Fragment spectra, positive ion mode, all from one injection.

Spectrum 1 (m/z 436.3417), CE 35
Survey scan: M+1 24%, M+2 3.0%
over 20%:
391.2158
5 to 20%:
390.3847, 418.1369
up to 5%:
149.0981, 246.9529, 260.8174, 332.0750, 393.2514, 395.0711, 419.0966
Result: Ion formula probably C26H46NO4+. Much of the strong signal is not assigned to this ion. tR 2040 s.

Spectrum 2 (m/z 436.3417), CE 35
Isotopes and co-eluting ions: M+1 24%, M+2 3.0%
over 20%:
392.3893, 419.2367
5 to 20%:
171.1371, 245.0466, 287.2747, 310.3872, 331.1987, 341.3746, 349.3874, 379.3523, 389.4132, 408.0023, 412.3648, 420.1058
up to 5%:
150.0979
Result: Ion formula probably C26H46NO4+. Much of the strong signal is not assigned to this ion. tR 2040 s.

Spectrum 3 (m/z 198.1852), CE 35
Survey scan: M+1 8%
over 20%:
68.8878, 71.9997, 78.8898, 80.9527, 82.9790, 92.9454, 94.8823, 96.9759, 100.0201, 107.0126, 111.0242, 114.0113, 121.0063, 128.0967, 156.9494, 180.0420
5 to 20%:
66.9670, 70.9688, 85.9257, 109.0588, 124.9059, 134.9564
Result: Ion formula probably C12H24NO+. Much of the strong signal is not assigned to this ion. tR 2050 s.

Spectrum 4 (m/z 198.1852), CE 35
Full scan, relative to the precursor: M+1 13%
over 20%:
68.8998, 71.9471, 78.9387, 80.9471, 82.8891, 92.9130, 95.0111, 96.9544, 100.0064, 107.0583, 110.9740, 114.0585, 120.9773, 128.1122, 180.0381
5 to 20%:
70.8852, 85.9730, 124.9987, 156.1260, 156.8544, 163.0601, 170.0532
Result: Ion formula probably C12H24NO+. Much of the strong signal is not assigned to this ion. tR 2053 s.

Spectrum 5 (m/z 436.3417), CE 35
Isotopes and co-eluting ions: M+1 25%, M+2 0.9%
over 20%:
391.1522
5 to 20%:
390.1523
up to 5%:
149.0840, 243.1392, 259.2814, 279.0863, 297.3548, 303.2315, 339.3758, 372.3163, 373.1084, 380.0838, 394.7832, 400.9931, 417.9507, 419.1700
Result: Ion formula probably C26H46NO4+. Much of the strong signal is not assigned to this ion. tR 2072 s.

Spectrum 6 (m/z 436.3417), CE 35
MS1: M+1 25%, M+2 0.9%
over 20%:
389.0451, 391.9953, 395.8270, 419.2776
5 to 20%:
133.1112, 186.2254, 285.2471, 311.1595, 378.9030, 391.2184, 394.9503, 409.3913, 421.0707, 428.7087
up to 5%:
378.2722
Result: Ion formula probably C26H46NO4+. Much of the strong signal is not assigned to this ion. tR 2072 s.

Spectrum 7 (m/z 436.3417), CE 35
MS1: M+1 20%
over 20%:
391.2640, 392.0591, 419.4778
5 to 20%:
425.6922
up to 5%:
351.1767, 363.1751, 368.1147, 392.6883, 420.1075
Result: Ion formula probably C26H46NO4+. Much of the strong signal is not assigned to this ion. tR 2076 s.

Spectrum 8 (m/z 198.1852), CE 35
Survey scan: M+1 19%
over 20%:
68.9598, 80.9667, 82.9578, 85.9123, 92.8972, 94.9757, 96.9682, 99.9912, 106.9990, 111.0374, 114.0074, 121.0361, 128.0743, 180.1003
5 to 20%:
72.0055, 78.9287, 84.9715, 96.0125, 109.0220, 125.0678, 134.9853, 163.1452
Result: Ion formula probably C12H24NO+. Much of the strong signal is not assigned to this ion. tR 2076 s.

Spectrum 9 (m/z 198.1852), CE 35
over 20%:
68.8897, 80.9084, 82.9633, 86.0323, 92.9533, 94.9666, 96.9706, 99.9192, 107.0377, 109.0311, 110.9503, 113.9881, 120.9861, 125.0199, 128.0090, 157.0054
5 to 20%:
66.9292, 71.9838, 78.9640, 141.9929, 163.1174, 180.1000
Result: Ion formula probably C12H24NO+. Much of the strong signal is not assigned to this ion. tR 2082 s.

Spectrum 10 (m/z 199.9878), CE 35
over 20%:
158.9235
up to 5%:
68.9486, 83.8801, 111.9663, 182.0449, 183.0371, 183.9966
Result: Likely inorganic or metal-containing ion. This scan alone may not settle the call. tR 2088 s.

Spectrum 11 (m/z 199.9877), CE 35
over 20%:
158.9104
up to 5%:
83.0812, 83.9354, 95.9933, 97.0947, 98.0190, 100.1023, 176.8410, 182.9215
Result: Likely inorganic or metal-containing ion. tR 2092 s.

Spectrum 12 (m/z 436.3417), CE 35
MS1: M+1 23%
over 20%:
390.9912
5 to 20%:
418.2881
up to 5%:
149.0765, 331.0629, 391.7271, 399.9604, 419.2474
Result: Ion formula probably C26H46NO4+. Much of the strong signal is not assigned to this ion. tR 2098 s.

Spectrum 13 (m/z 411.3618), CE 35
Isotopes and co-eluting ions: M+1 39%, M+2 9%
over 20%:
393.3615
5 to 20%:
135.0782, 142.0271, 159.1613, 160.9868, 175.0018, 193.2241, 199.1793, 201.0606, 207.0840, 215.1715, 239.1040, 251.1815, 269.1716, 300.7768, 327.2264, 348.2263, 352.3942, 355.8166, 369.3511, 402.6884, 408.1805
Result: Mass differences fit C2H2O to 369.3511. tR 2106 s.

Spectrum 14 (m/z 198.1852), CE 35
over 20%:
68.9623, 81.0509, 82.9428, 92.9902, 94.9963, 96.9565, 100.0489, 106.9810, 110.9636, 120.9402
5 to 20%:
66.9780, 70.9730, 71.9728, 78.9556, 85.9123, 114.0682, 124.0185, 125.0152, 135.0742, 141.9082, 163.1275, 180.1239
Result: Ion formula probably C12H24NO+. Much of the strong signal is not assigned to this ion. tR 2108 s.

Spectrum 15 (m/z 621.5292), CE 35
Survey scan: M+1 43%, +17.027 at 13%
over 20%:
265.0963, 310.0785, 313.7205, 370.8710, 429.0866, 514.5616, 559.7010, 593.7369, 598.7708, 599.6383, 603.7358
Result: Likely inorganic or metal-containing ion. tR 2109 s.

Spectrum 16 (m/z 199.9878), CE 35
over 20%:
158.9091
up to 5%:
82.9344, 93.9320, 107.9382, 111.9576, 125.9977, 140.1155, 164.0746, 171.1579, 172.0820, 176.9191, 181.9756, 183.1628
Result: Likely inorganic or metal-containing ion. tR 2124 s.

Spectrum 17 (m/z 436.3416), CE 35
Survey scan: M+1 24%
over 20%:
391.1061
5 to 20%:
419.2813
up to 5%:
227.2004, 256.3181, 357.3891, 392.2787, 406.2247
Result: Ion formula probably C26H46NO4+. Much of the strong signal is not assigned to this ion. tR 2127 s.

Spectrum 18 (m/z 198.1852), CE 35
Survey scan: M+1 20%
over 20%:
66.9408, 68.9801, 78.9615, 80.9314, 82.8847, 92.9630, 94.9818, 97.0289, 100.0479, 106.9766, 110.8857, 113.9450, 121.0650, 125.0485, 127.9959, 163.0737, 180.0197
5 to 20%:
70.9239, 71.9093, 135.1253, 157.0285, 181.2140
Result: Ion formula probably C12H24NO+. Much of the strong signal is not assigned to this ion. tR 2134 s.

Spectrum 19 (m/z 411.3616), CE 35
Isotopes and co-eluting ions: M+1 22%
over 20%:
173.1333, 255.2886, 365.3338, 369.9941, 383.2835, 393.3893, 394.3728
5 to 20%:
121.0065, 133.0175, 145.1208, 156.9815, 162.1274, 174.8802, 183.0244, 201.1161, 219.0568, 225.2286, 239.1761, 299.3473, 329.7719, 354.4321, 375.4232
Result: No confident match or formula. tR 2137 s.

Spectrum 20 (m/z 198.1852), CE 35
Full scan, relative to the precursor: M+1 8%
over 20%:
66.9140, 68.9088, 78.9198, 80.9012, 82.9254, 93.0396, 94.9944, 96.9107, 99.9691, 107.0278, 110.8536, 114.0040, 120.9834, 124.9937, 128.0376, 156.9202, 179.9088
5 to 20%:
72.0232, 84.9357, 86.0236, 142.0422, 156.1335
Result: Ion formula probably C12H24NO+. Much of the strong signal is not assigned to this ion. tR 2140 s.

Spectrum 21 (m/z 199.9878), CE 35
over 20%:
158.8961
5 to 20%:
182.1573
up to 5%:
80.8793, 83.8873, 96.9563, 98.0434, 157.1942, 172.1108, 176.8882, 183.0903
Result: Likely inorganic or metal-containing ion. tR 2147 s.

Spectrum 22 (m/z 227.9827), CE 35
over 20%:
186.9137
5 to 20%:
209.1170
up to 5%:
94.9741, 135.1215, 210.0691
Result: Likely inorganic or metal-containing ion. This scan alone may not settle the call. tR 2147 s.

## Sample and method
Instrument: LTQ-FT (Thermo Fisher Scientific)
Sample metadata: blank injection
Title: LC-MS analysis of parsley
